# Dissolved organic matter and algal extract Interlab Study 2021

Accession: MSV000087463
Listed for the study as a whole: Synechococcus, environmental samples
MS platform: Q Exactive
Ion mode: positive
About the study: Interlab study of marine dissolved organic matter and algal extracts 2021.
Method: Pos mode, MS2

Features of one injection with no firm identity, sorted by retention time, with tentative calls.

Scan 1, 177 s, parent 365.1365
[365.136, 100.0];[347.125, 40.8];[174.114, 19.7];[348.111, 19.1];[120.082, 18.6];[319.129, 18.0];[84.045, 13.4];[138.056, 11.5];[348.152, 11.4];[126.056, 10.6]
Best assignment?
Tentative composition C17H21N2O7+.
Annotated peaks: 365.136 = C17H21N2O7+ precursor; 348.111 = C17H18NO7+; 347.125 = C17H19N2O6+; 319.129 = C16H19N2O5+; 174.114 = C8H16NO3+; 138.056 = C7H8NO2+; 126.056 = C6H8NO2+; 120.082 = C8H10N+; 84.045 = C4H6NO+

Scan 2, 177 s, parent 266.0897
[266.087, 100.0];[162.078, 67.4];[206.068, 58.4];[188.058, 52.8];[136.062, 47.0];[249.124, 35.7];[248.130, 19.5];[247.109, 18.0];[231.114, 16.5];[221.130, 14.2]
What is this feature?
Ion C10H12N5O4+, likely [M+H]+ of C10H11N5O4; structure open. A better scan would help confirm this.
Annotated peaks: 266.087 = C10H12N5O4+ precursor; 206.068 = C8H8N5O2+; 188.058 = C8H6N5O+; 162.078 = C7H8N5+; 136.062 = C5H6N5+

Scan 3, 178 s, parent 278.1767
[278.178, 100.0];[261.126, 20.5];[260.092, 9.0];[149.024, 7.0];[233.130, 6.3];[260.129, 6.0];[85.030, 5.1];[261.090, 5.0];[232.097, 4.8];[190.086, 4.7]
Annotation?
Tentative composition C16H24NO3+.

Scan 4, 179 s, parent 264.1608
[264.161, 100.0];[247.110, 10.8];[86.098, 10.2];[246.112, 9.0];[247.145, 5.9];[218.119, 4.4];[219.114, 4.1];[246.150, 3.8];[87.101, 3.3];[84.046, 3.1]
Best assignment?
Ion C15H22NO3+, likely [M+H]+ of C15H21NO3; structure open.

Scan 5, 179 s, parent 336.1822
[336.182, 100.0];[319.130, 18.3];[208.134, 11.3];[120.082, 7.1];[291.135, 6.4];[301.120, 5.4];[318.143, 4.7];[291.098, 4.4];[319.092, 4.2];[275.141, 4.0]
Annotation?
Tentative composition C18H26NO5+. The call may need more than this one scan.

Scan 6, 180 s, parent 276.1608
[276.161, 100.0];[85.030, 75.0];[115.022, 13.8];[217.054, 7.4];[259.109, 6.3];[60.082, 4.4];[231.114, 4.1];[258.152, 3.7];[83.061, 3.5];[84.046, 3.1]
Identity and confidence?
Tentative composition C16H22NO3+.
Annotated peaks: 276.161 = C16H22NO3+ precursor; 258.152 = C16H20NO2+; 85.030 = C4H5O2+; 84.046 = C4H6NO+; 60.082 = C3H10N+

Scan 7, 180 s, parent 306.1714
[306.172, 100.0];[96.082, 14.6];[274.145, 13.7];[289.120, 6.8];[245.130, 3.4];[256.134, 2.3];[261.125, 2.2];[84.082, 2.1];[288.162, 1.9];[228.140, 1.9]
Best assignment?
Tentative composition C17H24NO4+. A better scan would help confirm this.
Annotated peaks: 306.172 = C17H24NO4+ precursor; 288.162 = C17H22NO3+; 274.145 = C16H20NO3+; 256.134 = C16H18NO2+; 228.140 = C15H18NO+; 96.082 = C6H10N+; 84.082 = C5H10N+

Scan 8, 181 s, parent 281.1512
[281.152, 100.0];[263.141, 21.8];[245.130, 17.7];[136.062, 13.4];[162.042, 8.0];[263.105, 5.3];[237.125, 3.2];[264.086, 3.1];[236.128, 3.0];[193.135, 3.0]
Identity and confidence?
Tentative composition C14H21N2O4+.
Annotated peaks: 281.152 = C14H21N2O4+ precursor; 263.141 = C14H19N2O3+; 245.130 = C14H17N2O2+; 237.125 = C12H17N2O3+; 193.135 = C11H17N2O+

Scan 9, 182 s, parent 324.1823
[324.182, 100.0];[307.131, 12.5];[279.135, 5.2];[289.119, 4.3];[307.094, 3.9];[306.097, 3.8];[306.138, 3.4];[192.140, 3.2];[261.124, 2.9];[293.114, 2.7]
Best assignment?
Tentative composition C17H26NO5+. This ion alone may not settle the call.

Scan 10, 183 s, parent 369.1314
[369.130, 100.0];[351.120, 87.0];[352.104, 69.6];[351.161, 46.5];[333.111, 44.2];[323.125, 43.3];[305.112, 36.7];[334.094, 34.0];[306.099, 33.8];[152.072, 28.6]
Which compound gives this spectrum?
Tentative composition C16H21N2O8+.
Annotated peaks: 369.130 = C16H21N2O8+ precursor; 352.104 = C16H18NO8+; 351.120 = C16H19N2O7+; 334.094 = C16H16NO7+; 333.111 = C16H17N2O6+; 323.125 = C15H19N2O6+; 306.099 = C15H16NO6+; 305.112 = C12H19NO8+•; 152.072 = C8H10NO2+

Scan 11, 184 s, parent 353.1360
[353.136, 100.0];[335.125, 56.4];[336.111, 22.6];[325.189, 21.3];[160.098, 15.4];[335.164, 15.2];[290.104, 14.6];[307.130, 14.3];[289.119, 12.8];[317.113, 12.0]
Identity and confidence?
Tentative composition C16H21N2O7+.
Annotated peaks: 353.136 = C16H21N2O7+ precursor; 336.111 = C16H18NO7+; 335.125 = C16H19N2O6+; 307.130 = C15H19N2O5+; 290.104 = C15H16NO5+; 289.119 = C15H17N2O4+; 160.098 = C7H14NO3+

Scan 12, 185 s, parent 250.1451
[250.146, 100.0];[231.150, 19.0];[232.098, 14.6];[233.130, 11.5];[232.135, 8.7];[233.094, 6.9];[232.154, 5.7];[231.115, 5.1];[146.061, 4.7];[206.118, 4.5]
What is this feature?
Ion formula C14H20NO3+; adduct and structure open.

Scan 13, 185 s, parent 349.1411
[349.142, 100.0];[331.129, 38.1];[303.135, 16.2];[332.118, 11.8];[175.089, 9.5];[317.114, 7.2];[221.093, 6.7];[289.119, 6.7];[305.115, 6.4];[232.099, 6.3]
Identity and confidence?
Ion C17H21N2O6+, likely [M+H]+ of C17H20N2O6; structure open.
Annotated peaks: 349.142 = C17H21N2O6+ precursor; 331.129 = C17H19N2O5+; 317.114 = C16H17N2O5+; 305.115 = C15H17N2O5+; 303.135 = C16H19N2O4+; 289.119 = C15H17N2O4+; 232.099 = C13H14NO3+; 221.093 = C11H13N2O3+; 175.089 = C10H11N2O+

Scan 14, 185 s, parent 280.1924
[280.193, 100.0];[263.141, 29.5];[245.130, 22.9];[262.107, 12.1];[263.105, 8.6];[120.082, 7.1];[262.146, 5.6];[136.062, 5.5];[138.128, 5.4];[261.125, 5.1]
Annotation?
Tentative composition C16H26NO3+.

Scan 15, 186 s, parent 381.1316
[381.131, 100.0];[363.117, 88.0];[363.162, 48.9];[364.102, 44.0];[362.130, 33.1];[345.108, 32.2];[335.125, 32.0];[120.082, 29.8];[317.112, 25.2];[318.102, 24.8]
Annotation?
Tentative composition C17H21N2O8+.
Annotated peaks: 381.131 = C17H21N2O8+ precursor; 335.125 = C16H19N2O6+; 317.112 = C13H19NO8+•; 120.082 = C8H10N+

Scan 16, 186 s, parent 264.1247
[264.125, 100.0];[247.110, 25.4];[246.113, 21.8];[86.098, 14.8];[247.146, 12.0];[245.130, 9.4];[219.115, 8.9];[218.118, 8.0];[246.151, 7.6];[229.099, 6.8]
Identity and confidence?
Tentative composition C14H18NO4+.
Annotated peaks: 264.125 = C14H18NO4+ precursor; 246.113 = C14H16NO3+; 218.118 = C13H16NO2+; 86.098 = C5H12N+

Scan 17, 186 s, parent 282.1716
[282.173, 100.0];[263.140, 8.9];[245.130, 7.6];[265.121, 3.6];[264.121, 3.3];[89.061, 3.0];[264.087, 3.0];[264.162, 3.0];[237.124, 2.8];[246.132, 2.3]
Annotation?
Tentative composition C15H24NO4+.

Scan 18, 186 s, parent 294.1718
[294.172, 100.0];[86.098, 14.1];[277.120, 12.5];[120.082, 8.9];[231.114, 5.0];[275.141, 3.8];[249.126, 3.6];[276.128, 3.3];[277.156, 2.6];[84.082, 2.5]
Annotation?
Tentative composition C16H24NO4+. A better scan would help confirm this.
Annotated peaks: 294.172 = C16H24NO4+ precursor; 120.082 = C8H10N+; 86.098 = C5H12N+; 84.082 = C5H10N+

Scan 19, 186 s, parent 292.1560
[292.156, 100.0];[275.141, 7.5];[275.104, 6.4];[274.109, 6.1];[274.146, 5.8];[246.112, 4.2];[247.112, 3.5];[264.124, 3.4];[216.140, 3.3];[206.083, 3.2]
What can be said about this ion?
Tentative composition C16H22NO4+.
Annotated peaks: 292.156 = C16H22NO4+ precursor; 274.146 = C16H20NO3+; 264.124 = C14H18NO4+; 216.140 = C14H18NO+; 206.083 = C11H12NO3+

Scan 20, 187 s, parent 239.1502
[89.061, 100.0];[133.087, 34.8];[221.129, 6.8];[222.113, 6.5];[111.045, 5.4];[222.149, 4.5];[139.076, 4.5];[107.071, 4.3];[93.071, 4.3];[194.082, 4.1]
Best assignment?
Ion C10H23O6+, likely [M+H]+ of C10H22O6; structure open.
Annotated peaks: 139.076 = C8H11O2+; 111.045 = C6H7O2+; 107.071 = C4H11O3+; 93.071 = C7H9+; 89.061 = C4H9O2+
Possible structures for C10H22O6 [M+H]+ (probability): pentaethylene glycol, OCCOCCOCCOCCOCCO, p=43%; 4-[2-[2-(2-hydroxyethoxy)ethoxy]ethoxy]butane-1,3-diol, OCCOCCOCCOCC(O)CCO, p=4%; 2-[2-[1-[2-(2-hydroxyethoxy)ethoxy]ethoxy]ethoxy]ethanol, CC(OCCOCCO)OCCOCCO, p=3%; other, p=50%

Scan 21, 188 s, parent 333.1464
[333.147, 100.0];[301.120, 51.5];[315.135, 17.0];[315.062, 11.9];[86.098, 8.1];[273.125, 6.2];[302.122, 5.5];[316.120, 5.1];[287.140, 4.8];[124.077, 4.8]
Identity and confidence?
Tentative composition C17H21N2O5+.
Annotated peaks: 333.147 = C17H21N2O5+ precursor; 316.120 = C17H18NO5+; 315.135 = C17H19N2O4+; 301.120 = C16H17N2O4+; 287.140 = C16H19N2O3+; 273.125 = C15H17N2O3+; 124.077 = C7H10NO+; 86.098 = C5H12N+

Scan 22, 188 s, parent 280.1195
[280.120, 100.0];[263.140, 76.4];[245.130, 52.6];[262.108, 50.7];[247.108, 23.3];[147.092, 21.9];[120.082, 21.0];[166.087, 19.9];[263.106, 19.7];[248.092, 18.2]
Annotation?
Ion C14H18NO5+, likely [M+H]+ of C14H17NO5; structure open.

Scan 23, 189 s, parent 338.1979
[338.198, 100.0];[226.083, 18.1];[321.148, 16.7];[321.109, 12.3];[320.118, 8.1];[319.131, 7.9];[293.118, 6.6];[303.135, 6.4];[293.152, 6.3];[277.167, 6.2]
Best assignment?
No formula scored well. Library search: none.

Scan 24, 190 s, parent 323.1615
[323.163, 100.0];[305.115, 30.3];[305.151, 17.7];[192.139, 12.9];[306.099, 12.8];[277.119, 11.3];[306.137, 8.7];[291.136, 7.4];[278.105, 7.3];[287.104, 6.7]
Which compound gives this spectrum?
Tentative composition C16H23N2O5+. This ion alone may not settle the call.
Annotated peaks: 323.163 = C16H23N2O5+ precursor; 306.137 = C16H20NO5+; 305.151 = C16H21N2O4+; 291.136 = C15H19N2O4+; 278.105 = C14H16NO5+; 277.119 = C14H17N2O4+; 192.139 = C12H18NO+

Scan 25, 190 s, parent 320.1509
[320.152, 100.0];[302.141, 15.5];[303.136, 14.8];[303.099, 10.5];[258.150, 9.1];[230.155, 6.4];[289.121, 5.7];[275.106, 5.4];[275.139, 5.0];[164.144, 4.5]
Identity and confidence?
Ion C17H22NO5+, likely [M+H]+ of C17H21NO5; structure open.
Annotated peaks: 320.152 = C17H22NO5+ precursor; 302.141 = C17H20NO4+; 258.150 = C16H20NO2+; 230.155 = C15H20NO+; 164.144 = C11H18N+

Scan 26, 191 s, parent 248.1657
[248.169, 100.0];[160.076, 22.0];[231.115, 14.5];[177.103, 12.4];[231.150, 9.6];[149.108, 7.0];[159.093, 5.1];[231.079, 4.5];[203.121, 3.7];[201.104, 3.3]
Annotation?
No formula scored well. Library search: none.

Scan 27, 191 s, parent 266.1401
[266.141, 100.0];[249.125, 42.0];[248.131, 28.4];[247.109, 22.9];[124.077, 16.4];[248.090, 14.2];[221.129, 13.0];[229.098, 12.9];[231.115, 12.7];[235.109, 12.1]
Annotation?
Tentative composition C14H20NO4+.

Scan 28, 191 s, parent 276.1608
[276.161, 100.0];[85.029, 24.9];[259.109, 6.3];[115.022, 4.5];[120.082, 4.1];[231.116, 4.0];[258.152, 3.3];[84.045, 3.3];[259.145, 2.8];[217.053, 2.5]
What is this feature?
Tentative composition C16H22NO3+.
Annotated peaks: 276.161 = C16H22NO3+ precursor; 120.082 = C8H10N+; 85.029 = C4H5O2+; 84.045 = C4H6NO+

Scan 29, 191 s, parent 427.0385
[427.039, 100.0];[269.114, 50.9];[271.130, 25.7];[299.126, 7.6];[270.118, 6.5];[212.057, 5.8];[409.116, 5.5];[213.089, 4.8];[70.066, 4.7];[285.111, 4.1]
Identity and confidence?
Fragments with one fitting formula: 70.066 C4H8N+. No formula scored well. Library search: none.

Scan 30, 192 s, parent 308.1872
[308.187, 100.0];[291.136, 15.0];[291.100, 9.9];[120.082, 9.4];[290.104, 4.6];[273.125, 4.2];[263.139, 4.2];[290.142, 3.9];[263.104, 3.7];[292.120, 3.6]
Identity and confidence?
Tentative composition C17H26NO4+. The call may need more than this one scan.

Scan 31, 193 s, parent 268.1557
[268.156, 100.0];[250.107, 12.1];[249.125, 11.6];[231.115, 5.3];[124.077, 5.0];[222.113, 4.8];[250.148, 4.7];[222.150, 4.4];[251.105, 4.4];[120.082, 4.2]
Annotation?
Ion C14H22NO4+, likely [M+H]+ of C14H21NO4; structure open.

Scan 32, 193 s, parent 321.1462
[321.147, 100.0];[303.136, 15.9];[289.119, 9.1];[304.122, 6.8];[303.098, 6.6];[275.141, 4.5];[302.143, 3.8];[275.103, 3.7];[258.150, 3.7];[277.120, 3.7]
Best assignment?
Ion C16H21N2O5+, likely [M+H]+ of C16H20N2O5; structure open.
Annotated peaks: 321.147 = C16H21N2O5+ precursor; 303.136 = C16H19N2O4+; 289.119 = C15H17N2O4+; 277.120 = C14H17N2O4+; 275.141 = C15H19N2O3+; 275.103 = C14H15N2O4+

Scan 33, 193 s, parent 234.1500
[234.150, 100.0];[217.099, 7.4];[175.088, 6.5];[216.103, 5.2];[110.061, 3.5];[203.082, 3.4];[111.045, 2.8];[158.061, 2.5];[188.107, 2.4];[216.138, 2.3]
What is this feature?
Tentative composition C14H20NO2+.

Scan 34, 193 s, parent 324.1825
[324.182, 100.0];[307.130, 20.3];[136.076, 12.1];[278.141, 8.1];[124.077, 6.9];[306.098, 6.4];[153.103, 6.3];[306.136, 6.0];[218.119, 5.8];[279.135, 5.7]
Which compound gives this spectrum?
Tentative composition C17H26NO5+. This ion alone may not settle the call.
